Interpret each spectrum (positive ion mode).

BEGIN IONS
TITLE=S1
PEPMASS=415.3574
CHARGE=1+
81.0707 21
95.0865 33
119.0855 160 C9H11+
123.0819 23
135.0805 39
149.0978 23
150.0698 53
151.0754 999 C9H11O2+
152.0816 90
165.0933 45
177.0910 271 C11H13O2+
178.0967 27
191.1066 264 C12H15O2+
192.1111 39
205.1225 130 C13H17O2+
206.1291 31
219.1414 35
415.3569 44 precursor
END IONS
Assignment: Ion formula probably C28H47O2+. Class: Prenol lipids. RT 381 s.
Structure candidates for C28H46O2 [M+H]+, most likely first: CC(C)=CCCC(C)CCCC(C)CCCC1(C)CCc2cc(O)c(C)c(C)c2O1: 0.28 | CC(C)=CCCC(C)CCCC(C)CCCC1(C)CCc2c(C)c(O)cc(C)c2O1: 0.13 | something else: 0.59

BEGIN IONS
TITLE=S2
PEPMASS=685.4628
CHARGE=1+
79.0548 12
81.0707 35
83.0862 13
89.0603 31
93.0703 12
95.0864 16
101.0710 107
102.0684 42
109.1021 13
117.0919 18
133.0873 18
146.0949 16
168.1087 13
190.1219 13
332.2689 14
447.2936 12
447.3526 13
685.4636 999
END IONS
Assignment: Low-mass fragments fit 117.0919 C6H13O2+, 109.1021 C8H13+, 101.0710 C4H9N2O+, 95.0864 C7H11+, 93.0703 C7H9+, 89.0603 C4H9O2+, 83.0862 C6H11+, 81.0707 C6H9+, 79.0548 C6H7+. RT 382 s.

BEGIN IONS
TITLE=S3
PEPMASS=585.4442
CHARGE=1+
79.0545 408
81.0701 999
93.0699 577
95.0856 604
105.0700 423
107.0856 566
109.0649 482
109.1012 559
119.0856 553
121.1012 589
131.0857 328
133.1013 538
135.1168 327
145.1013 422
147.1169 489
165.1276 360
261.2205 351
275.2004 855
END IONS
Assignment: Low-mass fragments fit 147.1169 C11H15+, 145.1013 C11H13+, 135.1168 C10H15+, 131.0857 C10H11+, 119.0856 C9H11+, 109.1012 C8H13+, 107.0856 C8H11+, 105.0700 C8H9+, 95.0856 C7H11+, 93.0699 C7H9+, 81.0701 C6H9+, 79.0545 C6H7+. RT 382 s.

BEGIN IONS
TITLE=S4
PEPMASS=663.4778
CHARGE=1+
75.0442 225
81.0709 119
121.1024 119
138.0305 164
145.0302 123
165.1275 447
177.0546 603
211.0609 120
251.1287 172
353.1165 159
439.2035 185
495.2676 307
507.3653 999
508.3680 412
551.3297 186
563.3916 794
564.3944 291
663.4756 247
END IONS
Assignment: Low-mass fragments fit 81.0709 C6H9+, 75.0442 C3H7O2+. RT 383 s.

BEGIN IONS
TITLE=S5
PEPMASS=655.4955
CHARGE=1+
81.0701 96 C6H9+
83.0863 24 C6H11+
93.0707 24 C7H9+
95.0865 73 C7H11+
107.0864 24 C8H11+
121.1023 31
255.1152 26
269.1323 23
285.1279 54
303.1381 23
319.1287 115
319.2242 136 C18H32NaO3+
320.2311 29
333.2426 23 C21H33O3+
337.2778 29
375.2555 72
379.1566 80
655.4919 999 precursor
END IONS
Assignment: Likely formula C39H68O6 ([M+Na]+, ion C39H68NaO6+). A better scan would help confirm this. RT 383 s.

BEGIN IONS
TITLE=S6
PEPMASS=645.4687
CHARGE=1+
75.0443 76 C3H7O2+
81.0709 33 C6H9+
89.0606 29
95.0858 49 C7H11+
107.0868 30
145.0288 48 C9H5O2+
165.1299 37
177.0547 209 C10H9O3+
205.1597 48 C14H21O+
313.2730 43 C19H37O3+
333.2035 237 C18H30NaO4+
334.2066 47
335.2184 95 C18H32NaO4+
389.2300 103 C21H34NaO5+
390.2402 33 C21H35NaO5+•
391.2440 50 C21H36NaO5+
591.3734 37
645.4703 999 precursor
END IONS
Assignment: Ion formula probably C37H66NaO7+. A better scan would help confirm this. RT 384 s.
Structure candidates for C37H66O7 [M+Na]+, most likely first: Bullatacin, CCCCCCCCCCC(O)C1CCC(C2CCC(C(O)CCCCCCCCCCC(O)CC3=CC(C)OC3=O)O2)O1: 0.18 | Squamocin, CCCCCCC(O)CCCC(O)C1CCC(C2CCC(C(O)CCCCCCCCCCCCC3=CC(C)OC3=O)O2)O1: 0.05 | Squamostatin-D, CCCCCCCCCCC(O)C1CCC(C(O)CCC(O)C2CCC(CCCCCCCCCC3=CC(C)OC3=O)O2)O1: 0.04 | something else: 0.73

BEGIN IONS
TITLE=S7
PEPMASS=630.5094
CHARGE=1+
75.0445 247 C3H7O2+
81.0701 330 C6H9+
83.0857 258 C6H11+
93.0709 263 C7H9+
95.0855 300 C7H11+
107.0855 300 C8H11+
109.1013 214 C8H13+
119.0870 268
121.1014 252
133.1029 235
135.1185 211
179.1433 245 C12H19O+
257.1907 239 C18H25O+
275.2002 999 C18H27O2+
276.2042 319
277.2146 236 C18H29O2+
307.2267 401 C19H31O3+
337.2729 214 C21H37O3+
END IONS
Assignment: Likely formula C39H64O5 ([M+NH4]+, ion C39H68NO5+). RT 384 s.

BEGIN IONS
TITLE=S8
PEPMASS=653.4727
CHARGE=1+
79.0551 15 C6H7+
81.0708 58 C6H9+
83.0863 29 C6H11+
95.0861 45 C7H11+
97.1023 21
102.0684 15
107.0864 23 C8H11+
119.0865 26 C9H11+
133.1021 18
252.1603 21
282.2802 16
317.2084 300 C18H30NaO3+
318.2178 66
373.2344 102 C21H34NaO4+
374.2394 26
375.1235 20
634.0111 18
653.4752 999 precursor
END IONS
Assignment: Likely formula C39H66O6 ([M+Na]+, ion C39H66NaO6+). RT 385 s.

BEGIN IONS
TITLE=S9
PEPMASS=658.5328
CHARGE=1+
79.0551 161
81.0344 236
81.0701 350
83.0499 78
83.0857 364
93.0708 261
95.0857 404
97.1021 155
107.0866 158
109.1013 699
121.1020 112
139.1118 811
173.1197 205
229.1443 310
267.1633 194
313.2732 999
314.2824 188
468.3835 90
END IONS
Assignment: Low-mass fragments fit 109.1013 C8H13+, 97.1021 C7H13+, 95.0857 C7H11+, 93.0708 C7H9+, 83.0857 C6H11+, 83.0499 C5H7O+, 81.0701 C6H9+, 81.0344 C5H5O+, 79.0551 C6H7+. RT 385 s.

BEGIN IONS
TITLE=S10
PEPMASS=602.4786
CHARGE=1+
81.0701 138 C6H9+
83.0856 148 C6H11+
93.0699 130 C7H9+
105.0699 117 C8H9+
107.0855 120 C8H11+
119.0855 167 C9H11+
121.1012 130
133.1011 192
145.1011 181 C11H13+
147.1167 125 C11H15+
149.0982 146
159.1169 127 C12H15+
163.1117 163 C11H15O+
239.1791 136 C18H23+
257.1895 167 C18H25O+
275.2001 999 C18H27O2+
276.2034 223
307.2261 344 C19H31O3+
END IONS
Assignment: Ion formula probably C37H64NO5+. RT 387 s.

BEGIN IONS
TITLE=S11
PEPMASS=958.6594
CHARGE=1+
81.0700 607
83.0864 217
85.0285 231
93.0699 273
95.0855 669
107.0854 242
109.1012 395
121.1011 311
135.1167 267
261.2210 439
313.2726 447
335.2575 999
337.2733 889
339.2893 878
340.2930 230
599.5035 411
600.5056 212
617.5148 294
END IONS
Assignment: Low-mass fragments fit 135.1167 C10H15+, 109.1012 C8H13+, 107.0854 C8H11+, 95.0855 C7H11+, 93.0699 C7H9+, 85.0285 C4H5O2+, 83.0864 C6H11+, 81.0700 C6H9+. RT 387 s.

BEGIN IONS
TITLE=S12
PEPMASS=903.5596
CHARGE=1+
503.2451 292
504.2559 181 C34H34NO3+
537.2458 376 C29H35N3O7+•
538.2558 549
549.2312 206 C29H33N4O7+
550.2187 431 C32H30N4O5+•
565.2452 584 C33H33N4O5+
566.2585 169
581.2375 890 C33H33N4O6+
582.2437 677
583.2543 335 C33H35N4O6+
593.2410 374 C34H33N4O6+
594.2458 223 C36H36NO7+
607.2537 467 C35H35N4O6+
608.2677 177 C37H38NO7+
625.2664 999 C35H37N4O7+
626.2696 397
903.5548 389 precursor
END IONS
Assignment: Ion formula probably C55H75N4O7+. A better scan would help confirm this. RT 387 s.
Structure candidates for C55H74N4O7 [M+H]+, most likely first: C=Cc1c(C)c2cc3nc(c4c5nc(cc6[nH]c(cc1[nH]2)c(C)c6CC)C(C)=C5C(=O)OC4(O)C(=O)OC)C(CCC(=O)OCC=C(C)CCCC(C)CCCC(C)CCCC(C)C)C3C: 0.10 | something else: 0.90

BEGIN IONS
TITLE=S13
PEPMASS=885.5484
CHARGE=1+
79.0549 25
83.0863 27
474.2070 31
475.2199 91 C35H27N2+
498.1998 25
519.2491 122 C30H35N2O6+
520.2502 34
531.2504 88
547.2330 788 C33H31N4O4+
548.2377 313
549.2515 288 C33H33N4O4+
576.2069 45
579.2670 46
591.2687 132
606.2537 42
607.2551 999 C35H35N4O6+
608.2582 539
609.2669 278
END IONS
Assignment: Likely formula C55H72N4O6 ([M+H]+, ion C55H73N4O6+). Class: Tetrapyrroles and derivatives. RT 389 s.
Structure candidates for C55H72N4O6 [M+H]+, most likely first: C=CC1=C(C)C2=NC1=CC1=NC(=C(CC)C1=CO)C=c1[nH]c3c(c1C)C(=O)C(C(=O)OC)C=3C1=NC(=C2)C(C)C1CCC(=O)OCC=C(C)CCCC(C)CCCC(C)CCCC(C)C: 0.30 | C=CC1=C(C)C2=NC1=CC1=NC(=CC3=NC4=C(C5=NC(=C2)C(C)C5CCC(=O)OCC=C(C)CCCC(C)CCCC(C)CCCC(C)C)C(O)(C(=O)OC)C(=O)C4=C3C)C(CC)=C1C: 0.07 | C=CC1=C2C=C3N=C(C=c4[nH]c5c(c4C)C(=O)C(C(=O)OC)C=5C4=NC(=CC(=N2)C1=CO)C(C)C4CCC(=O)OCC=C(C)CCCC(C)CCCC(C)CCCC(C)C)C(CC)=C3C: 0.04 | something else: 0.59

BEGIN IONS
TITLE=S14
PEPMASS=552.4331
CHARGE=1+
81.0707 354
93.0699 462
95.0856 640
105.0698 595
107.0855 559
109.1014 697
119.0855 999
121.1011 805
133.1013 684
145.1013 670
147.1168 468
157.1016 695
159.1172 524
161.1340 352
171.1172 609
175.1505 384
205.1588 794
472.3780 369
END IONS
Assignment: Low-mass fragments fit 171.1172 C13H15+, 159.1172 C12H15+, 157.1016 C12H13+, 147.1168 C11H15+, 145.1013 C11H13+, 119.0855 C9H11+, 109.1014 C8H13+, 107.0855 C8H11+, 105.0698 C8H9+, 95.0856 C7H11+, 93.0699 C7H9+, 81.0707 C6H9+. RT 389 s.

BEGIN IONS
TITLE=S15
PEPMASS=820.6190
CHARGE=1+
81.0700 60 C6H9+
89.0606 19
93.0698 33 C7H9+
95.0856 62 C7H11+
102.0687 21
107.0856 35 C8H11+
109.1013 37 C8H13+
117.0923 24
121.1025 27
124.0822 24
133.1027 19
135.1170 32 C10H15+
147.1185 20
159.1187 20
335.2584 57 C21H35O3+
363.2896 51 C23H39O3+
482.3062 26
820.6267 999 precursor
END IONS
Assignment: Ion formula probably C48H87NO7P+. A better scan would help confirm this. RT 390 s.

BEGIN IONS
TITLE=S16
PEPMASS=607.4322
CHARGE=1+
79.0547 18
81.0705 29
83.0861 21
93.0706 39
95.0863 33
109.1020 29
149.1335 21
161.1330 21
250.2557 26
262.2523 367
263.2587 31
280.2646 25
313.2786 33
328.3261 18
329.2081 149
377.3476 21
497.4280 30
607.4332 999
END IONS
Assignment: Low-mass fragments fit 161.1330 C12H17+, 109.1020 C8H13+, 95.0863 C7H11+, 93.0706 C7H9+, 83.0861 C6H11+, 81.0705 C6H9+. RT 390 s.

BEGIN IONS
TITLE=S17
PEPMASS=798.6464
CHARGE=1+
81.0700 65 C6H9+
93.0698 49 C7H9+
94.0651 42 C6H8N+
95.0855 62 C7H11+
107.0854 42 C8H11+
109.1011 39
121.1011 52
245.2265 38
250.2529 82 C17H32N+
262.2525 999 C18H32N+
263.2563 218
280.2629 73 C18H34NO+
519.2929 72
521.3068 56
600.5711 143 C40H74NO2+ (loss of C6H14O7)
601.5751 81 C37H77O5+ (loss of C9H11NO4)
602.5843 42 C40H76NO2+ (loss of C6H12O7)
618.5810 56 C40H76NO3+ (loss of C6H12O6)
END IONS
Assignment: A weak lead: HexCer 40:2;O3, C46H87NO9, [M+H]+. RT 390 s.

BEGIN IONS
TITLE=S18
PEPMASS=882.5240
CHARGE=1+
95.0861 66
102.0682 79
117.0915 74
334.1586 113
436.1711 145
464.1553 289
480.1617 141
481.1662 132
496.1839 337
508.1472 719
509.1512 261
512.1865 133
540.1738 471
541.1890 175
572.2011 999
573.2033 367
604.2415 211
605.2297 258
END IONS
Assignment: Low-mass fragments fit 117.0915 C6H13O2+, 95.0861 C7H11+. RT 391 s.

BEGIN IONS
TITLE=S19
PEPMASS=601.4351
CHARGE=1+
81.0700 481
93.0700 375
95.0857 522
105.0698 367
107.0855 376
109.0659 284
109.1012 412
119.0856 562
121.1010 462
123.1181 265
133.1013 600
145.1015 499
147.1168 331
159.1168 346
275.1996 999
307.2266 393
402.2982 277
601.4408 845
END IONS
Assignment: Low-mass fragments fit 159.1168 C12H15+, 147.1168 C11H15+, 145.1015 C11H13+, 119.0856 C9H11+, 109.1012 C8H13+, 107.0855 C8H11+, 105.0698 C8H9+, 95.0857 C7H11+, 93.0700 C7H9+, 81.0700 C6H9+. RT 392 s.

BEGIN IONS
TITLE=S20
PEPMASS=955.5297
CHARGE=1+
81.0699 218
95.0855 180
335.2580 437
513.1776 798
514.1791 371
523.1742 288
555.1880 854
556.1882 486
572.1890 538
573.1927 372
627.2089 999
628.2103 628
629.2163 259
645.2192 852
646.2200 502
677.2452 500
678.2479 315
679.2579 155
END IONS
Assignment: Low-mass fragments fit 95.0855 C7H11+, 81.0699 C6H9+. RT 392 s.

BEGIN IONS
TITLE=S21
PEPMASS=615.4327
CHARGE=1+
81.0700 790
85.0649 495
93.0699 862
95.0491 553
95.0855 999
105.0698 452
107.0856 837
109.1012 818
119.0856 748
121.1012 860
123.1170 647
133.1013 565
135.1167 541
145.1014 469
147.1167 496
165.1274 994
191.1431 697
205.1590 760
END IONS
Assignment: Candidate ion formulas, none certain: C30H63O12+, score 0.13. Low-mass fragments fit 147.1167 C11H15+, 145.1014 C11H13+, 135.1167 C10H15+, 123.1170 C9H15+, 119.0856 C9H11+, 109.1012 C8H13+, 107.0856 C8H11+, 105.0698 C8H9+, 95.0855 C7H11+, 93.0699 C7H9+, 81.0700 C6H9+. RT 393 s.

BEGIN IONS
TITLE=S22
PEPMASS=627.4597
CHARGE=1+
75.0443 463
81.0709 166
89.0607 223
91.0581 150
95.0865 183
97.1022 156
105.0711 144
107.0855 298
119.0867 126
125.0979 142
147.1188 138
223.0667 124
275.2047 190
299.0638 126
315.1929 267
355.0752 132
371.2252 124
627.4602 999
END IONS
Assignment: Low-mass fragments fit 107.0855 C8H11+, 95.0865 C7H11+, 89.0607 C4H9O2+, 81.0709 C6H9+, 75.0443 C3H7O2+. RT 393 s.

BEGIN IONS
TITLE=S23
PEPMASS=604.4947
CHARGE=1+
79.0544 177 C6H7+
81.0701 292 C6H9+
91.0543 159 C7H7+
93.0699 275 C7H9+
95.0855 269 C7H11+
107.0855 220 C8H11+
109.1014 192 C8H13+
111.0804 260 C7H11O+
119.0858 204 C9H11+
121.1013 325
133.1014 164
135.1169 176 C10H15+
165.1277 211 C11H17O+
261.2216 245 C18H29O+
277.2161 999 C18H29O2+
278.2193 243
309.2421 210 C19H33O3+
327.1932 226
END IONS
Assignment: Likely formula C37H62O5 ([M+NH4]+, ion C37H66NO5+). A better scan would help confirm this. RT 393 s.

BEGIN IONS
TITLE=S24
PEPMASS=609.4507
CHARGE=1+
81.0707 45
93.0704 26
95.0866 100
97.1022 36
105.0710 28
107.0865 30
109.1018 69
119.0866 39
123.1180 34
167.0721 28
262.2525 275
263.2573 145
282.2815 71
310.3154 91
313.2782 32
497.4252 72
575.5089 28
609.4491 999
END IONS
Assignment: Ion formula probably C37H62NaO5+. This ion alone may not settle the call. RT 393 s.

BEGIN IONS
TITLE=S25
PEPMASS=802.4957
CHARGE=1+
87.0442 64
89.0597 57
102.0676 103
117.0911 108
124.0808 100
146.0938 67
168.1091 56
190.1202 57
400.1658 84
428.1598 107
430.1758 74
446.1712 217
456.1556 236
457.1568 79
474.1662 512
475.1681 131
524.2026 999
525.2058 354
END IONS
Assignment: Low-mass fragments fit 89.0597 C4H9O2+, 87.0442 C4H7O2+. RT 394 s.

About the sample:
Sample origin: Zea mays with Bacillus subtilis
Acquired on: Q-Exactive
Preparation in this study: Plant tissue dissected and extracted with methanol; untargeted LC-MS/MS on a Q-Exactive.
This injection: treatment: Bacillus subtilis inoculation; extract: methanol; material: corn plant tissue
Title: Corn-Bacillus Interaction V
Repository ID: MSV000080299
